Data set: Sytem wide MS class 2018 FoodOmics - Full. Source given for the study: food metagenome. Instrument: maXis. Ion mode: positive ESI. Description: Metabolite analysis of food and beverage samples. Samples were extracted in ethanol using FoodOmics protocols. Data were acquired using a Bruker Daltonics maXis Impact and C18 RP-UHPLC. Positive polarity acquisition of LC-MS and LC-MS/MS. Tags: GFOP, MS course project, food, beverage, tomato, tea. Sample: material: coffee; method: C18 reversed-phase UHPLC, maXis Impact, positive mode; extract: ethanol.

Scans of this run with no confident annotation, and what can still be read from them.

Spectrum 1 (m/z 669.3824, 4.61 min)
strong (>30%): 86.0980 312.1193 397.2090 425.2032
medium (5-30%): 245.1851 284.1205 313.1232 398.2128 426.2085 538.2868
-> C31H53N6O10+; most likely C31H52N6O10 as [M+H]+. No structure assigned. (p = 0.78).
Assigned peaks: 538.2868 C25H40N5O8+; 425.2032 C19H29N4O7+; 312.1193 C13H18N3O6+; 284.1205 C7H18N5O7+

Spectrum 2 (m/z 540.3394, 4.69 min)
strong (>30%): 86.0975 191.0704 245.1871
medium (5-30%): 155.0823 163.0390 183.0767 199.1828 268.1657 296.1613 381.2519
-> C26H46N5O7+; most likely C26H45N5O7 as [M+H]+. No structure assigned. (p = 0.87).
Assigned peaks: 296.1613 C14H22N3O4+; 268.1657 C13H22N3O3+; 245.1871 C12H25N2O3+; 191.0704 C11H11O3+; 183.0767 C8H11N2O3+; 155.0823 C7H11N2O2+; 86.0975 C5H12N+

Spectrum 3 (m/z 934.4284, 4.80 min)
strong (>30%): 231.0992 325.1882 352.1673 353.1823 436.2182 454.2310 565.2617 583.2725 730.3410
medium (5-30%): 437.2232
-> Tentative composition C45H60N9O13+. (p = 0.65).
Assigned peaks: 352.1673 C20H22N3O3+

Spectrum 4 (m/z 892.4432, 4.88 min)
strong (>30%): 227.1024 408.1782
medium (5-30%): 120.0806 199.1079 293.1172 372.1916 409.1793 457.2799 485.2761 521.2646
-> C45H62N7O12+; most likely C45H61N7O12 as [M+H]+. No structure assigned. (p = 0.78).
Assigned peaks: 293.1172 C19H17O3+; 199.1079 C9H15N2O3+; 120.0806 C8H10N+

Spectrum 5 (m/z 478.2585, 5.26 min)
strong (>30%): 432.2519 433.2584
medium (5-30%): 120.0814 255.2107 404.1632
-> Precursor loses CH2O2 to 432.2519. Fragments with one fitting formula: 120.0814 C8H10N+.

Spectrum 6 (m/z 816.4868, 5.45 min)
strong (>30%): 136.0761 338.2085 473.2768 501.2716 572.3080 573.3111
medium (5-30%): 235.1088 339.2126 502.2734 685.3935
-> C41H66N7O10+; most likely C41H65N7O10 as [M+H]+. No structure assigned. (p = 0.75).
Assigned peaks: 685.3935 C35H53N6O8+; 235.1088 C12H15N2O3+; 136.0761 C8H10NO+

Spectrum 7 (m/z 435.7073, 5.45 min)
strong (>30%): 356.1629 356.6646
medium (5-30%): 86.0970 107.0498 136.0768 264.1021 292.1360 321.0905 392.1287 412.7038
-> Fragments with one fitting formula: 136.0768 C8H10NO+, 107.0498 C7H7O+, 86.0970 C5H12N+.

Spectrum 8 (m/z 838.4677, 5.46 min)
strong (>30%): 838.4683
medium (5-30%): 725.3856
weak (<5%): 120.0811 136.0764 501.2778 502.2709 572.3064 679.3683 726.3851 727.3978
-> C41H65N7NaO10+; most likely C41H65N7O10 as [M+Na]+. No structure assigned. (p = 0.80).
Assigned peaks: 838.4683 precursor; 725.3856 C35H54N6NaO9+; 136.0764 C8H10NO+; 120.0811 C8H10N+

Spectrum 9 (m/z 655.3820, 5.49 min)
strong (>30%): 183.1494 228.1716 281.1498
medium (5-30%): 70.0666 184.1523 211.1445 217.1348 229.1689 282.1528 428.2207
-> C34H51N6O7+; most likely C34H50N6O7 as [M+H]+. No structure assigned. (p = 0.86).
Assigned peaks: 281.1498 C14H21N2O4+; 228.1716 C11H22N3O2+; 217.1348 C13H17N2O+; 211.1445 C11H19N2O2+; 183.1494 C10H19N2O+

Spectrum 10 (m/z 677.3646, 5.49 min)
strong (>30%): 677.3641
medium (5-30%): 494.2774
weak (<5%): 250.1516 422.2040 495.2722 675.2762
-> Tentative composition C34H50N6NaO7+. (p = 0.67).
Assigned peaks: 677.3641 precursor; 250.1516 C8H20N5O4+

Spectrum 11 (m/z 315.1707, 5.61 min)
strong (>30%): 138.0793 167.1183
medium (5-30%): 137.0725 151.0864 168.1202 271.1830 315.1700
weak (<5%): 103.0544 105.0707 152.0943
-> Tentative composition C18H23N2O3+. (p = 0.59).
Assigned peaks: 315.1700 precursor; 167.1183 C9H15N2O+; 151.0864 C8H11N2O+; 138.0793 C7H10N2O+•; 103.0544 C8H7+

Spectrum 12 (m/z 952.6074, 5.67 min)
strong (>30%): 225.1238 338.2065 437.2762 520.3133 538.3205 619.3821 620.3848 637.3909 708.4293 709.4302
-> Tentative composition C46H82N9O12+. (p = 0.54).
Assigned peaks: 538.3205 C21H44N7O9+; 338.2065 C13H24N9O2+; 225.1238 C11H17N2O3+

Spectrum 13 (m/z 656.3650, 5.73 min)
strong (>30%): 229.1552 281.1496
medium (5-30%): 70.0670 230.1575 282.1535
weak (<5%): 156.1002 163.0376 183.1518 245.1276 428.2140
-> Tentative composition C34H50N5O8+. (p = 0.61).
Assigned peaks: 281.1496 C14H21N2O4+; 229.1552 C11H21N2O3+

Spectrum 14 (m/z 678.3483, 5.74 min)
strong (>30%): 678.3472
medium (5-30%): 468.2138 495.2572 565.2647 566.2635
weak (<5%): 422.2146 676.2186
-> Tentative composition C34H49N5NaO8+. (p = 0.60).
Assigned peaks: 678.3472 precursor; 565.2647 C28H38N4NaO7+

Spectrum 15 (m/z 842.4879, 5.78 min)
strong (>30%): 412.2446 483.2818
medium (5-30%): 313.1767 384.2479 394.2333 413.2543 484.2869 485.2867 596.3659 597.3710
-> Tentative composition C39H68N7O13+. (p = 0.67).
Assigned peaks: 412.2446 C20H34N3O6+

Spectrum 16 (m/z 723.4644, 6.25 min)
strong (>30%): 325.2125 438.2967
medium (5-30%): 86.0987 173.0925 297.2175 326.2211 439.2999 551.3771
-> C36H63N6O9+; most likely C36H62N6O9 as [M+H]+. No structure assigned. (p = 0.71).
Assigned peaks: 438.2967 C23H40N3O5+; 325.2125 C17H29N2O4+; 297.2175 C16H29N2O3+; 173.0925 C7H13N2O3+

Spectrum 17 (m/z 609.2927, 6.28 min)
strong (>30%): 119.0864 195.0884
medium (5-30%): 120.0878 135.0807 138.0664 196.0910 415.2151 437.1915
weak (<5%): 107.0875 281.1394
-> Fragments with one fitting formula: 138.0664 C6H8N3O+, 135.0807 C9H11O+, 119.0864 C9H11+.

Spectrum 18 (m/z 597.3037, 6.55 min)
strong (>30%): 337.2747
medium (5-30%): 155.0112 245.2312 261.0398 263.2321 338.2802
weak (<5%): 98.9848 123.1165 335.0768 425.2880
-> A weak lead: LPI 18:2, C27H49O12P, [M+H]+. (p = 0.66).
Assigned peaks: 337.2747 C21H37O3+; 261.0398 C13H9O6+; 155.0112 C3H8O5P+; 123.1165 C9H15+; 98.9848 H4O4P+

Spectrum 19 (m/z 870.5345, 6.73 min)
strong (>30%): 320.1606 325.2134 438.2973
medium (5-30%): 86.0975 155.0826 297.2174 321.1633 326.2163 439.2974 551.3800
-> Tentative composition C45H72N7O10+. (p = 0.64).
Assigned peaks: 439.2974 C27H39N2O3+; 320.1606 C16H22N3O4+; 297.2174 C16H29N2O3+; 155.0826 C7H11N2O2+; 86.0975 C5H12N+

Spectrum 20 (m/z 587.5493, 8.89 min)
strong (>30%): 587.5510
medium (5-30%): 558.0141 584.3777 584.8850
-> Composition C36H72N2NaO2+; not identified further. This ion alone may not settle the call.

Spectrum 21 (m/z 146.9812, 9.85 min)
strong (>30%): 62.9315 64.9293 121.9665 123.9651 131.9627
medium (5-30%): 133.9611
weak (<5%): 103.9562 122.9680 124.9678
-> Likely inorganic or metal-containing ion. (p = 0.80)

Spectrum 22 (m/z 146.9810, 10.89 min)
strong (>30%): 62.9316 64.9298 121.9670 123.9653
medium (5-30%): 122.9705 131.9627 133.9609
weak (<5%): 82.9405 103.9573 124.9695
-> Likely inorganic or metal-containing ion. (p = 0.80)

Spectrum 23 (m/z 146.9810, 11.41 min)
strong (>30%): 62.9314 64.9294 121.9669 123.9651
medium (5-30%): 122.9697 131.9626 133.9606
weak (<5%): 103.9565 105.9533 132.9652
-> Likely inorganic or metal-containing ion. (p = 0.80)

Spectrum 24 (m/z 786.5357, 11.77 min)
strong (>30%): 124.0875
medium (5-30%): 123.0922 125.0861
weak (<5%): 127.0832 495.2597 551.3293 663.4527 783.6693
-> Fragments with one fitting formula: 124.0875 C6H10N3+, 123.0922 C7H11N2+.

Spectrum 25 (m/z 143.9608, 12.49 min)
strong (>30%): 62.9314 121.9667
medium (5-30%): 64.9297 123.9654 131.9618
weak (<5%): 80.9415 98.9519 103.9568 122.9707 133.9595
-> Likely inorganic or metal-containing ion. (p = 0.80)

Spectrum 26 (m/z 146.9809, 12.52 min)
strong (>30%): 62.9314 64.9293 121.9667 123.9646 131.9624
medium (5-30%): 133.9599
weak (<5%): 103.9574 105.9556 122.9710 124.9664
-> Likely inorganic or metal-containing ion. (p = 0.80)

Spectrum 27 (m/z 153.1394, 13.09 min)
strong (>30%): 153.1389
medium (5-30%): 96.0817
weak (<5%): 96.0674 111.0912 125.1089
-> Tentative composition C9H17N2+. This scan alone may not settle the call. (p = 0.85).
Assigned peaks: 153.1389 precursor; 111.0912 C6H11N2+ (C3H6 lost); 96.0817 C6H10N+ (C3H7N lost)

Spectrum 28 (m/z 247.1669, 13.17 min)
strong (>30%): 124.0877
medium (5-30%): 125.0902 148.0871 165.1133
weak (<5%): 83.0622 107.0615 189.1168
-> Tentative composition C12H19N6+. (p = 0.74).
Assigned peaks: 165.1133 C8H13N4+ (C4H6N2 lost); 148.0871 C8H10N3+ (C4H9N3 lost); 124.0877 C6H10N3+; 107.0615 C6H7N2+

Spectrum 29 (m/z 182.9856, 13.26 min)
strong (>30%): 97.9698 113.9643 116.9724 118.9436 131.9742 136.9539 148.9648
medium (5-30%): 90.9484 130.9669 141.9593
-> Likely inorganic or metal-containing ion. (p = 0.80)
